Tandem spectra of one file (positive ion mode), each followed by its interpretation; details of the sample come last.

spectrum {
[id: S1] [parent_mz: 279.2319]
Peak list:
279.2317(41) = C18H31O2+ precursor
263.2372(26)
163.1117(30) = C11H15O+
149.0233(76)
137.0960(35)
135.1168(27)
133.1012(27) = C10H13+
123.1170(41)
123.0806(66)
121.1015(56)
119.0857(26) = C9H11+
111.0445(26) = C6H7O2+
109.1015(100) = C8H13+
109.0652(27) = C7H9O+
107.0859(41) = C8H11+
97.1018(27) = C7H13+
95.0860(84) = C7H11+
83.0862(50) = C6H11+
81.0706(58) = C6H9+
69.0707(67) = C5H9+
67.0551(34) = C5H7+
57.0708(45) = C4H9+
}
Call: Best ion formula, uncertain: C18H31O2+. tR 620 s.

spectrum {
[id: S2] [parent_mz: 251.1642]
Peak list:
251.1645(49) = C15H23O3+ precursor
193.1224(24) = C12H17O2+ (loss of C3H6O)
193.0840(44)
191.1429(28) = C13H19O+ (loss of C2H4O2)
167.1065(23) = C10H15O2+ (loss of C5H8O)
147.1170(21) = C11H15+
137.0960(30)
135.1169(23)
125.0598(24) = C7H9O2+
123.1170(31)
123.0806(100)
121.1013(41)
119.0857(24) = C9H11+
111.0447(21) = C6H7O2+
109.1015(50) = C8H13+
109.0652(24) = C7H9O+
107.0860(30) = C8H11+
97.0653(22) = C6H9O+
95.0861(36) = C7H11+
83.0860(26) = C6H11+
81.0705(27) = C6H9+
69.0707(26) = C5H9+
}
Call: C15H23O3+; most likely C15H22O3 as [M+H]+. No structure assigned. tR 629 s.

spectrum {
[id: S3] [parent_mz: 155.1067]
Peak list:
155.1065(8) = C9H15O2+ precursor
137.0960(14)
131.9742(64)
113.9639(91)
113.0600(8) = C6H9O2+ (loss of C3H6)
111.0807(11) = C7H11O+ (loss of C2H4O)
109.1015(57) = C8H13+ (loss of CH2O2)
109.0651(18) = C7H9O+ (loss of C2H6O)
108.9586(27)
97.0652(15) = C6H9O+ (loss of C3H6O)
95.0860(29) = C7H11+ (loss of C2H4O2)
95.0497(8) = C6H7O+ (loss of C3H8O)
90.9482(49)
85.0654(6) = C5H9O+ (loss of C4H6O)
83.0862(10) = C6H11+ (loss of C3H4O2)
81.0705(23) = C6H9+ (loss of C3H6O2)
72.9378(30)
71.0499(5) = C4H7O+ (loss of C5H8O)
69.0707(6) = C5H9+ (loss of C4H6O2)
67.0550(100) = C5H7+ (loss of C4H8O2)
59.0500(5) = C3H7O+ (loss of C6H8O)
55.0551(14) = C4H7+
}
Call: C9H15O2+; most likely C9H14O2 as [M+H]+. No structure assigned. tR 629 s.

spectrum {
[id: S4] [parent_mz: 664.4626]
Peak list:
664.4665(20) = C34H66NO11+ precursor
647.4371(14) = C34H63O11+ (loss of NH3)
608.3949(18)
607.3887(17)
552.3327(21)
551.3298(28)
496.2703(44)
495.2662(59)
440.2065(20)
439.2041(36)
383.1414(27)
327.0785(11)
277.2164(41) = C18H29O2+
233.1900(33) = C16H25O+
177.1124(25) = C8H17O4+
165.0908(14) = C10H13O2+
147.0803(15) = C10H11O+
133.0861(76) = C6H13O3+
121.0650(22) = C8H9O+
89.0604(100) = C4H9O2+
87.0448(18) = C4H7O2+
57.0709(61) = C4H9+
}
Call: Best ion formula, uncertain: C34H66NO11+. tR 633 s.

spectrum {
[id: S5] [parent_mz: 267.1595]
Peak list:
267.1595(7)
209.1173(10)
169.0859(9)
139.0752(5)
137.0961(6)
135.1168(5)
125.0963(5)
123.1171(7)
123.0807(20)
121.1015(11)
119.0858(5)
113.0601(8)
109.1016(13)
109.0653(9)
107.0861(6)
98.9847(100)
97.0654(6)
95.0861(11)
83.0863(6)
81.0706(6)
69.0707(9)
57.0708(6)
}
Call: Ion formula C15H23O4+; adduct and structure open. Much of the strong signal is not assigned to this ion. tR 633 s.

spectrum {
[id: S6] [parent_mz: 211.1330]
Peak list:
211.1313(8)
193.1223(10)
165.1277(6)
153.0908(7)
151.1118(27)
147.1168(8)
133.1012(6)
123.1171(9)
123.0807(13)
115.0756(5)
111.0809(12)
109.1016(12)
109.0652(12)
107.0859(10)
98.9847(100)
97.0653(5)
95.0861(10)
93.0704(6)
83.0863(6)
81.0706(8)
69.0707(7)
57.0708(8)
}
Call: C12H19O3+; most likely C12H18O3 as [M+H]+. No structure assigned. Much of the strong signal is not assigned to this ion. tR 634 s.

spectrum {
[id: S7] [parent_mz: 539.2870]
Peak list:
539.2864(100) = C25H47O10S+ precursor
313.2743(27) = C19H37O3+
239.2368(50) = C16H31O+
191.0012(22) = C6H7O5S+
127.0387(36) = C6H7O3+
123.1169(29)
123.0809(50)
123.0419(28)
111.0445(50) = C6H7O2+
109.1015(51) = C8H13+
109.0288(32) = C6H5O2+
99.0445(39) = C5H7O2+
97.0654(35) = C6H9O+
95.0861(60) = C7H11+
85.1019(30) = C6H13+
85.0291(24) = C4H5O2+
83.0862(32) = C6H11+
81.0706(37) = C6H9+
73.0293(38) = C3H5O2+
71.0864(47) = C5H11+
69.0707(39) = C5H9+
57.0709(57) = C4H9+
}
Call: Best ion formula, uncertain: C25H47O10S+. This ion alone may not settle the call. tR 634 s.

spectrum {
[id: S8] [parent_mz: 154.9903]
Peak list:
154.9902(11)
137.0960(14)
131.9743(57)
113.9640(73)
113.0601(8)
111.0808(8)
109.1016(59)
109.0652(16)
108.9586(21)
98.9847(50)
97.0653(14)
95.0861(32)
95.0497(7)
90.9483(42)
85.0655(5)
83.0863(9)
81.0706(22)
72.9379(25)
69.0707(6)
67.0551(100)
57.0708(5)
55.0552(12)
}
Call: Reads as iron adduct ion (FeC4H7N2O+). tR 635 s.

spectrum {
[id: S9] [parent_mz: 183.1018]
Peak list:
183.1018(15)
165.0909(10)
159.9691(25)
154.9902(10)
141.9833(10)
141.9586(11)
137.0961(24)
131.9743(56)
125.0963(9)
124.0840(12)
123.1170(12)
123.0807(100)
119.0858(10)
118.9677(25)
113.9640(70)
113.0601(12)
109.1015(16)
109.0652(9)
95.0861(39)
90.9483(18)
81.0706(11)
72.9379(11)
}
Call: C10H15O3+; most likely C10H14O3 as [M+H]+. No structure assigned. Much of the strong signal is not assigned to this ion. tR 635 s.

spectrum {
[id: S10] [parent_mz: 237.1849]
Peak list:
237.1852(63) = C15H25O2+ precursor
219.1742(31) = C15H23O+ (loss of H2O)
196.0056(57)
191.1428(25) = C13H19O+ (loss of C2H6O)
191.0006(45)
179.1426(34) = C12H19O+ (loss of C3H6O)
179.1069(100) = C11H15O2+ (loss of C4H10)
177.1275(37) = C12H17O+ (loss of C3H8O)
172.9897(86)
161.1325(29) = C12H17+ (loss of C3H8O2)
159.1169(31) = C12H15+ (loss of C3H10O2)
137.0963(84)
135.1170(32)
123.0808(53)
121.1015(53)
111.0808(27) = C7H11O+
109.1016(54) = C8H13+
107.0860(41) = C8H11+
95.0861(48) = C7H11+
83.0863(32) = C6H11+
81.0707(25) = C6H9+
69.0708(42) = C5H9+
}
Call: C15H25O2+; most likely C15H24O2 as [M+H]+. No structure assigned. tR 636 s.

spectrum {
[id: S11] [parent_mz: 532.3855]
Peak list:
532.3882(10) = C28H54NO8+ precursor
515.3587(31) = C28H51O8+ (loss of NH3)
403.2329(32) = C20H35O8+
277.2165(38) = C18H29O2+
233.1901(36) = C16H25O+
209.1173(12) = C12H17O3+
177.1124(17)
165.0911(31) = C10H13O2+
147.0803(14) = C10H11O+
133.0861(70)
123.0807(20)
121.1016(10)
121.0651(42) = C8H9O+
113.0604(10) = C6H9O2+
109.1018(17) = C8H13+
99.0447(13) = C5H7O2+
97.0655(16) = C6H9O+
95.0861(13) = C7H11+
89.0604(100)
87.0447(14) = C4H7O2+
69.0707(10) = C5H9+
57.0709(64) = C4H9+
}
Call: [M+NH4]+ of C28H50O8, probably CC(C)(C)CC(C)(C)c1ccc(OCCOCCOCCOCCOCCOCCOCCO)cc1. Class: Benzene and substituted derivatives. tR 637 s.
Ranked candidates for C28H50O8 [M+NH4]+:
CC(C)(C)CC(C)(C)c1ccc(OCCOCCOCCOCCOCCOCCOCCO)cc1: 74%
something else: 26%

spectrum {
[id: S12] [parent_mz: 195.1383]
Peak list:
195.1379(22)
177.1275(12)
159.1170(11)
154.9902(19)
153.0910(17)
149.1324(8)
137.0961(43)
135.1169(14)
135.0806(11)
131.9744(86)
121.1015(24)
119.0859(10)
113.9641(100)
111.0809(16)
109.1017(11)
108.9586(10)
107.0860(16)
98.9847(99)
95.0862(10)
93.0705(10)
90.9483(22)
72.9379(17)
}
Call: C12H19O2+; most likely C12H18O2 as [M+H]+. No structure assigned. Much of the strong signal is not assigned to this ion. tR 637 s.

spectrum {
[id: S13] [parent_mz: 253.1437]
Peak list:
253.1408(24)
235.1690(19)
198.0806(100)
195.1011(19) = C11H15O3+ (loss of C3H6O)
193.1224(19) = C12H17O2+ (loss of C2H4O2)
137.0961(18)
135.0804(15) = C9H11O+
133.1012(15) = C10H13+
123.1170(18)
123.0806(37)
121.1014(16)
119.0858(16) = C9H11+
113.0600(17) = C6H9O2+
111.0807(16) = C7H11O+
109.1015(28) = C8H13+
109.0651(15) = C7H9O+
107.0859(22) = C8H11+
98.9846(87)
97.0653(16) = C6H9O+
95.0860(21) = C7H11+
83.0862(18) = C6H11+
69.0707(22) = C5H9+
}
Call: C14H21O4+; most likely C14H20O4 as [M+H]+. No structure assigned. tR 639 s.

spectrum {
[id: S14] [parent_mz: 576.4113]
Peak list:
576.4128(11) = C30H58NO9+ precursor
560.3851(5)
559.3845(26) = C30H55O9+ (loss of NH3)
447.2594(15) = C22H39O9+
321.2422(9)
278.2206(5)
277.2164(40) = C18H29O2+
233.1901(35) = C16H25O+
209.1174(8) = C12H17O3+
177.1124(22) = C8H17O4+
165.0910(19) = C10H13O2+
149.0962(5) = C10H13O+
147.0804(13) = C10H11O+
133.0862(69) = C6H13O3+
131.0705(5) = C6H11O3+
123.0809(6)
121.0652(30) = C8H9O+
97.0651(6) = C6H9O+
95.0862(7) = C7H11+
89.0604(100) = C4H9O2+
87.0448(11) = C4H7O2+
57.0709(58) = C4H9+
}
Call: Tentatively Anapoe-X-114, CC(C)(C)CC(C)(C)c1ccc(OCCOCCOCCOCCOCCOCCOCCOCCO)cc1 (C30H54O9, [M+NH4]+). tR 642 s.
Ranked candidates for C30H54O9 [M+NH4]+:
Anapoe-X-114, CC(C)(C)CC(C)(C)c1ccc(OCCOCCOCCOCCOCCOCCOCCOCCO)cc1: 53%
CCCCCCCCc1ccc(OCCOCCOCCOCCOCCOCCOCCOCCO)cc1: 11%
something else: 36%

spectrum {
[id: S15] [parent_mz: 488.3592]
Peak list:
471.3333(30) = C26H47O7+ (loss of NH3)
375.1725(11)
359.2065(53) = C18H31O7+
277.2166(38)
233.1902(30) = C16H25O+
209.1176(16) = C12H17O3+
177.1124(13)
165.0912(42) = C10H13O2+
147.0805(17) = C10H11O+
133.0862(61)
123.1172(11)
123.0808(26)
121.1018(12)
121.0652(52) = C8H9O+
109.1017(17) = C8H13+
99.0447(11) = C5H7O2+
97.0654(15) = C6H9O+
95.0861(15) = C7H11+
89.0604(100)
83.0864(10) = C6H11+
69.0708(13) = C5H9+
57.0709(68) = C4H9+
}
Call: [M+NH4]+ of C26H46O7, probably CC(C)(C)CC(C)(C)c1ccc(OCCOCCOCCOCCOCCOCCO)cc1. tR 643 s.
Ranked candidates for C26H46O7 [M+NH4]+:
CC(C)(C)CC(C)(C)c1ccc(OCCOCCOCCOCCOCCOCCO)cc1: 75%
something else: 25%

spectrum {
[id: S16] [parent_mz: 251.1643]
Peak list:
251.1644(56) = C15H23O3+ precursor
233.1538(24) = C15H21O2+ (loss of H2O)
193.0839(44)
191.1429(25) = C13H19O+ (loss of C2H4O2)
159.1170(21) = C12H15+ (loss of C3H8O3)
137.0962(30)
135.1167(21)
125.0599(23) = C7H9O2+
123.1170(35)
123.0807(89)
121.1015(46)
119.0857(22) = C9H11+
113.0602(26) = C6H9O2+
111.0445(22) = C6H7O2+
109.1015(41) = C8H13+
109.0651(24) = C7H9O+
107.0859(30) = C8H11+
98.9847(100)
95.0861(38) = C7H11+
83.0862(24) = C6H11+
81.0706(25) = C6H9+
69.0707(28) = C5H9+
}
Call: C15H23O3+; most likely C15H22O3 as [M+H]+. No structure assigned. tR 644 s.

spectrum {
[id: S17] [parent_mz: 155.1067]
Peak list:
155.1065(8) = C9H15O2+ precursor
137.0961(12)
131.9743(38)
113.9640(57)
113.0600(7) = C6H9O2+ (loss of C3H6)
111.0808(8) = C7H11O+ (loss of C2H4O)
109.1016(56) = C8H13+ (loss of CH2O2)
109.0652(14) = C7H9O+ (loss of C2H6O)
108.9587(16)
98.9847(31)
97.0653(13) = C6H9O+ (loss of C3H6O)
95.0861(29) = C7H11+ (loss of C2H4O2)
95.0497(7) = C6H7O+ (loss of C3H8O)
90.9483(30)
85.0655(6) = C5H9O+ (loss of C4H6O)
83.0862(9) = C6H11+ (loss of C3H4O2)
81.0706(22) = C6H9+ (loss of C3H6O2)
72.9379(18)
69.0707(6) = C5H9+ (loss of C4H6O2)
67.0551(100) = C5H7+ (loss of C4H8O2)
59.0501(5) = C3H7O+ (loss of C6H8O)
55.0552(15) = C4H7+
}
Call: C9H15O2+; most likely C9H14O2 as [M+H]+. No structure assigned. tR 644 s.

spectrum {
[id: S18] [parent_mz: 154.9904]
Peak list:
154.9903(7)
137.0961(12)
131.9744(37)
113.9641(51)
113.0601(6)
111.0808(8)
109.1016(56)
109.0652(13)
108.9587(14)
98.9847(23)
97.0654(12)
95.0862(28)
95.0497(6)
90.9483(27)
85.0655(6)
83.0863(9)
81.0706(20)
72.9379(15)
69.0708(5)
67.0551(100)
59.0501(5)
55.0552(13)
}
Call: Reads as iron adduct ion (FeC4H7N2O+). tR 646 s.

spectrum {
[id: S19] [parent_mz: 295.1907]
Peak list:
295.1907(39) = C17H27O4+ precursor
279.2321(68)
153.1275(37) = C10H17O+
149.1326(34) = C11H17+
137.0962(38)
135.1170(55)
127.1120(55) = C8H15O+
123.1171(41)
123.0808(61)
121.1015(60)
119.0859(33) = C9H11+
109.1017(96) = C8H13+
107.0860(47) = C8H11+
99.0447(32) = C5H7O2+
97.0654(31) = C6H9O+
95.0862(82) = C7H11+
93.0705(32) = C7H9+
83.0863(47) = C6H11+
81.0706(62) = C6H9+
69.0708(62) = C5H9+
67.0551(41) = C5H7+
57.0709(100) = C4H9+
}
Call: C17H27O4+; most likely C17H26O4 as [M+H]+. No structure assigned. tR 646 s.
Ranked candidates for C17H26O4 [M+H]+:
Embelin, CCCCCCCCCCCC1=C(O)C(=O)C=C(O)C1=O: 12%
Agglomerin C, C=C1OC(=O)C(C(=O)CCCCCCCCCCC)=C1O: 4%
something else: 84%

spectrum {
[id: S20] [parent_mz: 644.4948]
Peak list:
459.2805(20) = C20H43O11+
221.1378(3)
177.1122(23) = C8H17O4+
133.0861(72) = C6H13O3+
125.0964(3)
123.1170(4)
123.0806(7)
121.1014(3)
111.0807(4)
109.1019(6) = C8H13+
109.0654(3)
107.0710(3)
97.0655(6) = C6H9O+
95.0861(5) = C7H11+
89.0604(100) = C4H9O2+
87.0448(8) = C4H7O2+
83.0862(4)
81.0705(3)
69.0707(3)
}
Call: C32H70NO11+; most likely C32H66O11 as [M+NH4]+. No structure assigned. tR 646 s.
Ranked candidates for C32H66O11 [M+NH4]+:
CCCCCCCCCCCCOCCOCCOCCOCCOCCOCCOCCOCCOCCOCCO: 37%
CC(C)CC(C)CC(CC(C)C)OCCOCCOCCOCCOCCOCCOCCOCCOCCOCCO: 6%
CCCCCCCCCCC(C)OCCOCCOCCOCCOCCOCCOCCOCCOCCOCCO (in silico): 4%
something else: 53%

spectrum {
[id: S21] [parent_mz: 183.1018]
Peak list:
183.1017(11) = C10H15O3+ precursor
165.0911(11) = C10H13O2+ (loss of H2O)
159.9692(19)
141.9834(10)
141.9587(9)
137.0961(25)
131.9744(45)
125.0962(9)
125.0599(9) = C7H9O2+ (loss of C3H6O)
124.0839(10)
123.1169(12)
123.0807(100)
119.0858(10) = C9H11+ (loss of CH2O2 + H2O)
118.9676(22)
113.9640(55)
113.0601(12) = C6H9O2+ (loss of C4H6O)
109.1016(15) = C8H13+ (loss of C2H2O3)
109.0652(9) = C7H9O+ (loss of C3H6O2)
95.0861(42) = C7H11+ (loss of C3H4O3)
90.9483(12)
81.0706(13) = C6H9+
72.9379(10)
}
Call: C10H15O3+; most likely C10H14O3 as [M+H]+. No structure assigned. tR 647 s.

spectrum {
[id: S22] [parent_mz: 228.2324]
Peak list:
228.2321(100) = C14H30NO+ precursor
175.1481(13)
151.1480(10) = C11H19+ (loss of C3H11NO)
135.1171(7)
123.1170(9)
123.0806(22)
121.1014(13)
111.0809(10) = C7H11O+
109.1016(27) = C8H13+
109.0652(12)
107.0860(11) = C8H11+
99.0811(8) = C6H11O+
97.1017(11) = C7H13+
97.0653(8) = C6H9O+
95.0861(37) = C7H11+
88.0764(9) = C4H10NO+
83.0862(18) = C6H11+
81.0706(20) = C6H9+
69.0707(15) = C5H9+
67.0551(13) = C5H7+
57.0708(9) = C4H9+
55.0551(9) = C4H7+
}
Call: Best ion formula, uncertain: C14H30NO+. tR 647 s.
Ranked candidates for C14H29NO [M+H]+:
Tetradecanamide, CCCCCCCCCCCCCC(N)=O: 10%
something else: 90%

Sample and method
Source given for the study: environmental samples
Run details: extract: PPL solid-phase extraction; method: laboratory 12
Project: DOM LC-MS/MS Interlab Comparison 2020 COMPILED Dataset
